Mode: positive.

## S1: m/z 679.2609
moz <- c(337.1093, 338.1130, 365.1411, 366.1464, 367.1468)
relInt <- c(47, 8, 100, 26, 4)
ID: Tentative formulas, best first: C33H43O15+ (89% of fragment height). Observed at 536 s.

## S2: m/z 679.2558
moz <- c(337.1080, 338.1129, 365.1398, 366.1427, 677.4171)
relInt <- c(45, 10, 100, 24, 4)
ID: Tentative formulas, best first: C31H44NaO15+ (90% of fragment height). Observed at 580 s.

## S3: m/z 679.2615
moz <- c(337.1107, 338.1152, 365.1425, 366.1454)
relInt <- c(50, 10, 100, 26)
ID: Tentative formulas, best first: C33H43O15+ (83% of fragment height). Observed at 517 s.

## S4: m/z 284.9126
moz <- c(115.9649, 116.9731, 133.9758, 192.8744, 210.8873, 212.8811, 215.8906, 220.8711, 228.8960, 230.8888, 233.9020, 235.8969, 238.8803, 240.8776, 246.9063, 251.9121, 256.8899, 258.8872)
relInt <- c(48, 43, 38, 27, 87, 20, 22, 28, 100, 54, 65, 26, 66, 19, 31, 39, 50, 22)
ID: Reads as inorganic or metal-containing ion. Estimated probability 0.80. Observed at 629 s.

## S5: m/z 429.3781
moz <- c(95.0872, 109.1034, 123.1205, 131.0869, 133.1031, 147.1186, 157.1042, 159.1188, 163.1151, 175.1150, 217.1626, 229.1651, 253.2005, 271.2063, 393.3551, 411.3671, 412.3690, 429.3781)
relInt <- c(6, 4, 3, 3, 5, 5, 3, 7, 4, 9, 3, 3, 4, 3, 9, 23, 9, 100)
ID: [M+H]+ of C29H48O2; a weak lead is CCC(CCC(C)C1CCC2C3C(=O)C=C4CC(O)CCC4(C)C3CCC12C)C(C)C or something close to it. Estimated probability 0.51. Observed at 562 s.
Structure candidates for C29H48O2 [M+H]+, most likely first: CCC(CCC(C)C1CCC2C3C(=O)C=C4CC(O)CCC4(C)C3CCC12C)C(C)C 0.34 | CCC(CCC(C)C1CCC2C3C(C=O)=C4CC(O)CCC4(C)C3CCC12C)C(C)C 0.08 | Stigmastane-3,6-dione, CCC(CCC(C)C1CCC2C3CC(=O)C4CC(=O)CCC4(C)C3CCC12C)C(C)C 0.04 | something else 0.54
Assigned peaks: 95.0872 C7H11+ | 131.0869 C10H11+ | 133.1031 C10H13+ | 147.1186 C11H15+ | 159.1188 C12H15+ | 271.2063 C19H27O+ (C10H22O lost) | 393.3551 C29H45+ (2 H2O lost) | 411.3671 C29H47O+ (H2O lost) | 429.3781 C29H49O2+ (precursor)

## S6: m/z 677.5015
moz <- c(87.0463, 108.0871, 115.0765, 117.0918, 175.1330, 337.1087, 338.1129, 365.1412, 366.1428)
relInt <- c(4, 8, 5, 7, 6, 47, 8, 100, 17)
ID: Tentative composition C37H70N2NaO7+. This scan alone may not settle the call. Observed at 539 s.

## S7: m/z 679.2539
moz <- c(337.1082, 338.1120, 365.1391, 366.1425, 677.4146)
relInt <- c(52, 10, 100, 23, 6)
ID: Tentative formulas, best first: C40H39O10+ (86% of fragment height). Observed at 614 s.

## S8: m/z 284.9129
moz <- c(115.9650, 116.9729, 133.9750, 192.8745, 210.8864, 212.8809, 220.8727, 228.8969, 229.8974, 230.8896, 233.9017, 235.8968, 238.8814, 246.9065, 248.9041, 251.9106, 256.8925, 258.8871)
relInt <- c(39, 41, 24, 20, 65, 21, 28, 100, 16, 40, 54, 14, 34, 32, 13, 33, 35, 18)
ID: Reads as inorganic or metal-containing ion. Estimated probability 0.80. Observed at 662 s.

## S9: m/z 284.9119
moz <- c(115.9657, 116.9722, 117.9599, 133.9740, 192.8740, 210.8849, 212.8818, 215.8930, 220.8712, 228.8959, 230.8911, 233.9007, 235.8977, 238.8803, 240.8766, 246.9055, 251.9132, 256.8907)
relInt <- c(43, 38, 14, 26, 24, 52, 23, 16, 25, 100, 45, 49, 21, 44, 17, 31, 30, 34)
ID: Reads as inorganic or metal-containing ion. Estimated probability 0.80. Observed at 696 s.

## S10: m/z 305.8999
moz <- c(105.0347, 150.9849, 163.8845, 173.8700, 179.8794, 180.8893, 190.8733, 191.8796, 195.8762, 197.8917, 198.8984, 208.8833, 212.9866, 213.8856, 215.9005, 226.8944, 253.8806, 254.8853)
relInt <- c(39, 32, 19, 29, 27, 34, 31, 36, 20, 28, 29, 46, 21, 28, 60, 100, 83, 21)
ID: Reads as inorganic or metal-containing ion. Estimated probability 0.80. Observed at 742 s.

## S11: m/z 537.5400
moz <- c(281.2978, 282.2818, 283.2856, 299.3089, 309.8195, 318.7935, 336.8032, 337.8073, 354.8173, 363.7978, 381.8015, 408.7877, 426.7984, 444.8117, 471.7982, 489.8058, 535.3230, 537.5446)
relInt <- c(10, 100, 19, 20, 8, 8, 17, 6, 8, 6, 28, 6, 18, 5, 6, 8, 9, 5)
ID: [M+H]+ of C34H68N2O2; a weak lead is N-[2-(hexadecanoylamino)ethyl]hexadecanamide, CCCCCCCCCCCCCCCC(=O)NCCNC(=O)CCCCCCCCCCCCCCC or something close to it. Estimated probability 0.65. Observed at 677 s.
Structure candidates for C34H68N2O2 [M+H]+, most likely first: N-[2-(hexadecanoylamino)ethyl]hexadecanamide, CCCCCCCCCCCCCCCC(=O)NCCNC(=O)CCCCCCCCCCCCCCC 0.65 | something else 0.35
Assigned peaks: 281.2978 C18H37N2+ | 282.2818 C18H36NO+ | 299.3089 C18H39N2O+

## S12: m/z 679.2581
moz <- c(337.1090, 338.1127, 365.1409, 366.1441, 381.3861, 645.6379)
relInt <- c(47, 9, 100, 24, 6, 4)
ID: Tentative formulas, best first: C33H43O15+ (75% of fragment height); C31H44NaO15+ (75% of fragment height). Observed at 549 s.

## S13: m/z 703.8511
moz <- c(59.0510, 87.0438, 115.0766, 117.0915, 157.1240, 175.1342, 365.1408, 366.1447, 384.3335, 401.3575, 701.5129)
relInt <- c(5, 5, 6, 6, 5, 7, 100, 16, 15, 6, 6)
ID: By mass alone: 87.0438 C4H7O2+, 59.0510 C3H7O+. Observed at 568 s.

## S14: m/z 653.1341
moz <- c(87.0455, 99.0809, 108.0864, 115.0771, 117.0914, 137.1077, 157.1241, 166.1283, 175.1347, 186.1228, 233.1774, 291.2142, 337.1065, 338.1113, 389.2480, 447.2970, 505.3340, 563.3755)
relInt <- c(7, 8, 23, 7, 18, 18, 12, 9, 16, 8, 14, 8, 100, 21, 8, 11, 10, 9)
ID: By mass alone: 115.0771 C6H11O2+, 87.0455 C4H7O2+. Observed at 666 s.

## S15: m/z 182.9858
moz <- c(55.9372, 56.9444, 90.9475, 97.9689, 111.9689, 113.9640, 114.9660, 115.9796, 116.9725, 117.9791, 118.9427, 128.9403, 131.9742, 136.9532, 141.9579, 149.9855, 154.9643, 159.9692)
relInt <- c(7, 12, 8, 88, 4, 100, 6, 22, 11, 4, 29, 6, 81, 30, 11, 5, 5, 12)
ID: Reads as inorganic or metal-containing ion. Estimated probability 0.80. Observed at 743 s.

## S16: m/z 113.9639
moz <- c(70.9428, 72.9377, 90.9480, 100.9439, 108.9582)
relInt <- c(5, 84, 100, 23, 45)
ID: Reads as inorganic or metal-containing ion. Estimated probability 0.80. Observed at 745 s.

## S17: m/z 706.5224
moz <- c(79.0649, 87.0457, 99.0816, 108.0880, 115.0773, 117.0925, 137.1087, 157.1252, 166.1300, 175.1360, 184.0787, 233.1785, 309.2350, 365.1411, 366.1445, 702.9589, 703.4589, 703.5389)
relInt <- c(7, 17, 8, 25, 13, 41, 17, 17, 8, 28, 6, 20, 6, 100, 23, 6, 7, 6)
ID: Tentative composition C41H73NO6P+. Another ion of the same compound would help confirm this. Observed at 551 s.

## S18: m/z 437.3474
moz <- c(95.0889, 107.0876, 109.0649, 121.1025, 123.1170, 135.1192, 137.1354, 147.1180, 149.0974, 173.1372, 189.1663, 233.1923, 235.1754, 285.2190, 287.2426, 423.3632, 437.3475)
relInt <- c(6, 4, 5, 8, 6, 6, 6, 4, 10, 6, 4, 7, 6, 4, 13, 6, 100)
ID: The ion is C30H45O2+. Likely class: Prenol lipids. This scan alone may not settle the call. Estimated probability 0.94. Observed at 535 s.
Structure candidates for C30H44O2 [M+H]+, most likely first: CC1CCC2(C)CCC3(C)C(=CC(=O)C4C5(C)C=CC(=O)C(C)(C)C5CCC43C)C2C1C (in silico) 0.07 | CC1(C)CCC2(C)CCC3(C)C(=CC(=O)C4C5(C)C=CC(=O)C(C)(C)C5CCC43C)C2C1 (in silico) 0.07 | something else 0.86
Assigned peaks: 107.0876 C8H11+ | 109.0649 C7H9O+ | 121.1025 C9H13+ | 123.1170 C9H15+ | 147.1180 C11H15+ | 149.0974 C10H13O+ | 189.1663 C14H21+ | 233.1923 C16H25O+ | 285.2190 C20H29O+ (C10H16O lost)

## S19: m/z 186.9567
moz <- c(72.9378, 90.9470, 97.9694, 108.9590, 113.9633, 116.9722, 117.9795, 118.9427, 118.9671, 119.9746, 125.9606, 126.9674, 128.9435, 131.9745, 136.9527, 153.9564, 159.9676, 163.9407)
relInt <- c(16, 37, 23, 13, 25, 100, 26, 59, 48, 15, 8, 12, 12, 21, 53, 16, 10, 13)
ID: Reads as inorganic or metal-containing ion. Estimated probability 0.80. Observed at 749 s.

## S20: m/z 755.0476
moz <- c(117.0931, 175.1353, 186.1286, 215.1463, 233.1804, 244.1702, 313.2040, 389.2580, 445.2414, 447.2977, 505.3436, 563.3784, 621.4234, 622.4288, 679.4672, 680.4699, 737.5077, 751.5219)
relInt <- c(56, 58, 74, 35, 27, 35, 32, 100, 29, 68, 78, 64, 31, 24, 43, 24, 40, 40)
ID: By mass alone: 117.0931 C6H13O2+. Observed at 565 s.

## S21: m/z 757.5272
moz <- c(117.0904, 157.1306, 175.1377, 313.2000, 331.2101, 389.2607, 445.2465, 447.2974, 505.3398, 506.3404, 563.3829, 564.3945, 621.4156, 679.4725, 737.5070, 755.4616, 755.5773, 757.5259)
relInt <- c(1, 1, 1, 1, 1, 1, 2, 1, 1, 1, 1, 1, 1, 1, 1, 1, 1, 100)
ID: Tentative composition C42H75N2NaO6P+. Another ion of the same compound would help confirm this. Estimated probability 0.84. Observed at 561 s.
Assigned peaks: 117.0904 C6H13O2+ | 757.5259 C42H75N2NaO6P+ (precursor)

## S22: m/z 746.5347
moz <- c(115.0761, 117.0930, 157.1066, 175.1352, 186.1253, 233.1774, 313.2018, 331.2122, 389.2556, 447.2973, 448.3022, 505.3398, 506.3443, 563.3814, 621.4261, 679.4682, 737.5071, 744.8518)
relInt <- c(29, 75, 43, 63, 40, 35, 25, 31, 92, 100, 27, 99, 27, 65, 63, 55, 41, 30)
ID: By mass alone: 117.0930 C6H13O2+. Observed at 564 s.

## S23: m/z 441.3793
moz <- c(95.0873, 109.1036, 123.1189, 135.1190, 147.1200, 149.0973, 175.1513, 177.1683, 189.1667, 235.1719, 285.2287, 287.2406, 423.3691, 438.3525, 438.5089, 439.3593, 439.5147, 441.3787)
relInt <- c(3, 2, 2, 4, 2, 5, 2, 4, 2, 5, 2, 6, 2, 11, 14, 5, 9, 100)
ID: Losses from the precursor: H2O to 423.3691. By mass alone: 123.1189 C9H15+, 95.0873 C7H11+. Observed at 533 s.

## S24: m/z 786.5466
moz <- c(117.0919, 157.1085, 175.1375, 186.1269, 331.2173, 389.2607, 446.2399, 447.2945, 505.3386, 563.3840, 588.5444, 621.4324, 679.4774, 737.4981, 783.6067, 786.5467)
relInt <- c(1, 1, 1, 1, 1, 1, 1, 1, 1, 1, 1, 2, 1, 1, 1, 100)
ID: Tentatively the lipid PC O-36:6 (C44H78NO7P, [M+Na]+). Another ion of the same compound would help confirm this. Estimated probability 0.63. Observed at 572 s.
Assigned peaks: 117.0919 C6H13O2+ | 786.5467 C44H78NNaO7P+ (precursor)

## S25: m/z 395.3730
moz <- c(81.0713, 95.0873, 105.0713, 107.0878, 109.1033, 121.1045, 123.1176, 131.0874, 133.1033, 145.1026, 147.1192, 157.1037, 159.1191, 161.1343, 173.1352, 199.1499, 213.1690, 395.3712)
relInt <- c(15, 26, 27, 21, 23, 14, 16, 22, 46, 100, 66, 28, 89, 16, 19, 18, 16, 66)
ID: By mass alone: 123.1176 C9H15+, 109.1033 C8H13+, 95.0873 C7H11+, 81.0713 C6H9+. Observed at 554 s.

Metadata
Organism or sample type: Homo sapiens
Acquired on: maXis
Preparation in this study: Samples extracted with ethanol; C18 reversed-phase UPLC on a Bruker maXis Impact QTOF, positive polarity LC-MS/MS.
Sample metadata: clinical group: healthy late preterm infant; method: C18 RP-UPLC maXis Impact positive mode; material: skin swab
